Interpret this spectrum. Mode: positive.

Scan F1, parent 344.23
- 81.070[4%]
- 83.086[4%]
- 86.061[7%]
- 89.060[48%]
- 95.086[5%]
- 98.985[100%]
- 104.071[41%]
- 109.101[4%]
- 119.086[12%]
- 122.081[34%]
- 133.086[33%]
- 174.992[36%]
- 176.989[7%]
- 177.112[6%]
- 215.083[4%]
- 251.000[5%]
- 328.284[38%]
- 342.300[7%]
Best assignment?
Fragments with one fitting formula: 122.081 C4H12NO3+, 119.086 C9H11+, 104.071 C4H10NO2+, 95.086 C7H11+, 89.060 C4H9O2+, 86.061 C4H8NO+. Often a marker: 89.060 (polyethylene glycol unit); isomers are possible. Formula: undetermined. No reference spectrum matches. It comes off at 1972 s.

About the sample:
Organism: Theonella swinhoei
MS platform: Q Exactive
Preparation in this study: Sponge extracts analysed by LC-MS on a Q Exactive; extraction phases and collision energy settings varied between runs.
Study: Theonella swinhoei (white chemotype)
